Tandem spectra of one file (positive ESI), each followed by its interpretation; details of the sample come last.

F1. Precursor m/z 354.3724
STRONG (over 20%)	284.294 [C18H38NO+ (C5H10 lost)], 354.373 [C23H48NO+ (precursor)]
MEDIUM (5 to 20%)	130.121 [C7H16NO+], 144.133, 285.296
WEAK (up to 5%)	50.069, 98.852, 102.092 [C5H12NO+], 107.085 [C8H11+], 109.099, 119.086, 126.059, 128.103, 133.103, 143.087, 163.142, 166.872, 167.011, 177.092, 182.153, 186.185 [C11H24NO+ (C12H24 lost)], 201.089, 213.163, 214.245, 229.114, 231.125, 285.334, 286.296, 292.300, 305.228, 308.152, 311.280, 313.217, 317.022, 348.290, 349.902
Which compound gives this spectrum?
Ion C23H48NO+, likely [M+H]+ of C23H47NO; structure open. Confidence 0.79. Retention time: 13.8 min.

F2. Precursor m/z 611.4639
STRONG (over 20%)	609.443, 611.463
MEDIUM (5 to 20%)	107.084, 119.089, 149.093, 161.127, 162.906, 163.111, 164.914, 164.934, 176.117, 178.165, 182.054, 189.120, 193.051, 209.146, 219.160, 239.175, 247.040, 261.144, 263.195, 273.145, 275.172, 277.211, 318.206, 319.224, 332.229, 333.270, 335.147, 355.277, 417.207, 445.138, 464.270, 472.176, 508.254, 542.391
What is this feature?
Tentative composition C37H64NaO5+. Retention time: 13.9 min.

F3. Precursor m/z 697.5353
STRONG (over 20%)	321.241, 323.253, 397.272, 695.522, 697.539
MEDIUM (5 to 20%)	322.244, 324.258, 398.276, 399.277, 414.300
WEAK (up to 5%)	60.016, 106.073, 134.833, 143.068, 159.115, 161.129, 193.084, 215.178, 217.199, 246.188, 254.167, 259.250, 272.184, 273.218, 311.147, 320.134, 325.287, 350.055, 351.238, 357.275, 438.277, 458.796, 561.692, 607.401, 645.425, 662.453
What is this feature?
Tentative composition C42H74NaO6+. This ion alone may not settle the call. Retention time: 14.0 min.

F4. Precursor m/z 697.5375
STRONG (over 20%)	321.241 [C20H33O3+], 323.256, 397.271 [C24H38NaO3+], 695.520, 697.536 [C42H74NaO6+ (precursor)]
MEDIUM (5 to 20%)	322.244, 324.260, 397.328 [C22H46NaO4+], 398.272
WEAK (up to 5%)	157.100 [C12H13+], 159.120, 161.135, 215.188, 229.213, 270.102, 273.701, 294.336, 297.715, 302.198, 307.257, 321.299, 338.200, 339.272, 399.280, 409.268, 414.300, 417.276, 438.787, 442.827, 456.198, 487.335, 535.340, 548.886, 579.373, 583.380, 615.408
Identity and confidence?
Tentative composition C42H74NaO6+. This ion alone may not settle the call. Confidence 0.82. Retention time: 14.0 min.

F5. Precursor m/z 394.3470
STRONG (over 20%)	394.347 [C28H44N+ (precursor)]
MEDIUM (5 to 20%)	134.096 [C9H12N+]
WEAK (up to 5%)	106.065 [C7H8N+], 135.099, 322.253 [C23H32N+ (piece *C(C)(C)c1ccc(Nc2ccc(C(C)(C)CC(C)(C)C)cc2)cc1)], 323.258, 324.263
What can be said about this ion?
Likely DODPA, CC(C)(C)CC(C)(C)c1ccc(Nc2ccc(C(C)(C)CC(C)(C)C)cc2)cc1 (C28H43N, [M+H]+). Confidence 0.71. Retention time: 14.1 min.
Chance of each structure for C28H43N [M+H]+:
  DODPA, CC(C)(C)CC(C)(C)c1ccc(Nc2ccc(C(C)(C)CC(C)(C)C)cc2)cc1 71%
  CCCCCC(C)(C)c1ccc(Nc2ccc(C(C)(C)CCCCC)cc2)cc1 12%
  CCC(C)(C)C(C)(C)c1ccc(Nc2ccc(C(C)(C)C(C)(C)CC)cc2)cc1 4%
  not listed 13%

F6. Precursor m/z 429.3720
STRONG (over 20%)	149.095 [C10H13O+], 165.091 [C10H13O2+], 166.094, 177.090 [C11H13O2+], 191.107 [C12H15O2+], 205.124, 429.377 [C29H49O2+ (precursor)]
MEDIUM (5 to 20%)	109.101 [C8H13+], 121.103, 123.113, 130.933, 135.079, 137.092, 138.105, 139.111 [C9H15O+], 151.077, 153.085, 158.962, 163.113, 165.062, 174.147, 175.110, 176.117, 178.089, 187.109, 192.115, 193.087, 201.126 [C14H17O+], 202.026, 203.145, 204.995, 206.121, 206.149, 219.137 [C14H19O2+], 247.168 [C16H23O2+ (C13H26 lost)], 427.306
Annotation?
Tentative composition C29H49O2+. A better scan would help confirm this. Confidence 0.88. Retention time: 14.2 min.

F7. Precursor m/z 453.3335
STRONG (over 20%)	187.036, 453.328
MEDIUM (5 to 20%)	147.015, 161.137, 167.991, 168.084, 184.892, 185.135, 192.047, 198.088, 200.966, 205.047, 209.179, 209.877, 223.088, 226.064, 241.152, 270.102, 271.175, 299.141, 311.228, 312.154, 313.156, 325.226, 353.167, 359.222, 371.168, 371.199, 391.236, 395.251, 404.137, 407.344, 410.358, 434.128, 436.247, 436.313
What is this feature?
Tentative composition C30H45O3+. A better scan would help confirm this. Much of the strong signal is not assigned to this ion. Retention time: 14.4 min.

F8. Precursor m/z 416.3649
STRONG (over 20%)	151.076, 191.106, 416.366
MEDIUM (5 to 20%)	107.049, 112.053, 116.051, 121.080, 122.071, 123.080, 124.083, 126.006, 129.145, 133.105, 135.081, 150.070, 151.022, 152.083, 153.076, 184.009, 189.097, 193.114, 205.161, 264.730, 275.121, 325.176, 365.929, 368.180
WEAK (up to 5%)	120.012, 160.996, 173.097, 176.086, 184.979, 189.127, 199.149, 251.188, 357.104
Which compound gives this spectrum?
By mass alone: 153.076 C5H13O5+, 151.076 C9H11O2+, 107.049 C7H7O+. Tentative formulas, best first: C24H51NO2P+ (score 0.10, explains 36%). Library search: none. Retention time: 14.6 min.

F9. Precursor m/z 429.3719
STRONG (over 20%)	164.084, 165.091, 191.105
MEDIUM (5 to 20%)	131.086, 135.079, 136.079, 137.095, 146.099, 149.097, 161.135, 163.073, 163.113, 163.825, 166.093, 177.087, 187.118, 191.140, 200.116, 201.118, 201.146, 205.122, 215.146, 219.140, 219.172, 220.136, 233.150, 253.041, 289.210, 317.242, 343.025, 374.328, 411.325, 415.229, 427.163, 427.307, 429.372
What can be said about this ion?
Composition C29H49O2+; not identified further. Retention time: 14.9 min.

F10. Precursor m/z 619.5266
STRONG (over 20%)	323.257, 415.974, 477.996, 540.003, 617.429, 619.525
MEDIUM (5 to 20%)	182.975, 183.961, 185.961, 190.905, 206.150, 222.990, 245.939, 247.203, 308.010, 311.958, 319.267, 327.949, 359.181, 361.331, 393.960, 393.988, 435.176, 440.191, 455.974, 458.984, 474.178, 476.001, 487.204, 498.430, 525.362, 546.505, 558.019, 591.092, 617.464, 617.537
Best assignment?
Tentative composition C37H72NaO5+. This ion alone may not settle the call. Much of the strong signal is not assigned to this ion. Retention time: 15.8 min.

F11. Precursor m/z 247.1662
STRONG (over 20%)	124.087 [C6H10N3+ (C6H9N3 lost)], 148.086 [C8H10N3+ (C4H9N3 lost)], 165.112
MEDIUM (5 to 20%)	107.060 [C6H7N2+ (C6H12N4 lost)], 125.091
WEAK (up to 5%)	84.976, 149.085, 189.114, 206.139 [C10H16N5+ (C2H3N lost)]
Annotation?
Tentative composition C12H19N6+. A better scan would help confirm this. Confidence 0.83. Retention time: 16.2 min.

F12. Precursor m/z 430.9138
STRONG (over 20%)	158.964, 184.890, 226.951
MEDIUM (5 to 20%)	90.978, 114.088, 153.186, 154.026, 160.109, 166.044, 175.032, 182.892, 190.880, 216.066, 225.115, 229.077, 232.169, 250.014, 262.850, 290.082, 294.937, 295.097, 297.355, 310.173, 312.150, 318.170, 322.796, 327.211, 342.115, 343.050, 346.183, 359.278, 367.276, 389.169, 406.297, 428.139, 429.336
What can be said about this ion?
Likely inorganic or metal-containing ion. A better scan would help confirm this. Confidence 0.78. Retention time: 16.2 min.

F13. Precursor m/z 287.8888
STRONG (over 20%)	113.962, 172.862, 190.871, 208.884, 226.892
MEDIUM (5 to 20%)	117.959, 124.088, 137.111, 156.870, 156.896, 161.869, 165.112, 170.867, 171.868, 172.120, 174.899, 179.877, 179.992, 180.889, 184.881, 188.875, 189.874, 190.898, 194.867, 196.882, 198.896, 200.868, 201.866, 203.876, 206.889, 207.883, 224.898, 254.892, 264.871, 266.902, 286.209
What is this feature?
Likely inorganic or metal-containing ion. Confidence 0.65. Retention time: 16.5 min.

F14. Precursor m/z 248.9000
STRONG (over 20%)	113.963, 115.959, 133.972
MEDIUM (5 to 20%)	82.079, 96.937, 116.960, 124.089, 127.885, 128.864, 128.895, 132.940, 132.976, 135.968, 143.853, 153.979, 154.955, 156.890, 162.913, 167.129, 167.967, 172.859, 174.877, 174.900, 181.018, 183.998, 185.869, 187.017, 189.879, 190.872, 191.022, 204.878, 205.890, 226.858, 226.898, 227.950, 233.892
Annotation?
Likely inorganic or metal-containing ion. Confidence 0.65. Retention time: 16.6 min.

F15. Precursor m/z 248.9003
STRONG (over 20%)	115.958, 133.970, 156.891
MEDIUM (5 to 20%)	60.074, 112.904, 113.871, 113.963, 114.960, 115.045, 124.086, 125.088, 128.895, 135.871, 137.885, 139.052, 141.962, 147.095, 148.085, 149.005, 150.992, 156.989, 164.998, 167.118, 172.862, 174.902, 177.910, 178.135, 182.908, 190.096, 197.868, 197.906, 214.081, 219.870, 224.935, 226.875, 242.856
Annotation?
Likely inorganic or metal-containing ion. Confidence 0.65. Retention time: 16.7 min.

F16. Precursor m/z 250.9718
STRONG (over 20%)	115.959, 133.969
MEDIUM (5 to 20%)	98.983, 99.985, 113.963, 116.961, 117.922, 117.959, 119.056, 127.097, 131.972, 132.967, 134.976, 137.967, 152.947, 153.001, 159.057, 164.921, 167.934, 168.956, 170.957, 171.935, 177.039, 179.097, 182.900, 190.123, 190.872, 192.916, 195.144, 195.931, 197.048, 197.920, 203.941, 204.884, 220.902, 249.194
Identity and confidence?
Likely inorganic or metal-containing ion. Confidence 0.65. Retention time: 16.8 min.

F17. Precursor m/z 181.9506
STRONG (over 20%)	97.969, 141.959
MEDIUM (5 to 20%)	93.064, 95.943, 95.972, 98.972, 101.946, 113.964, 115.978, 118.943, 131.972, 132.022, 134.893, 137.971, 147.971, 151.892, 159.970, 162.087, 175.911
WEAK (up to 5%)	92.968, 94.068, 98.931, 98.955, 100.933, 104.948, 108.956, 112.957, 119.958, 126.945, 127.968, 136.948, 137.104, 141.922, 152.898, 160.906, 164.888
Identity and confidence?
Likely inorganic or metal-containing ion. Confidence 0.65. Retention time: 16.9 min.

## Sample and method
Listed for the study as a whole: Homo sapiens, Rattus norvegicus
Acquired on: maXis
Preparation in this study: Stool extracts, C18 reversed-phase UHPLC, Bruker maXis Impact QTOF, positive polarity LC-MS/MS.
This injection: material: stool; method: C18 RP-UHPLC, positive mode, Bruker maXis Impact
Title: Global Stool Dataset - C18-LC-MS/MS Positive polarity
Keywords: Stool
MassIVE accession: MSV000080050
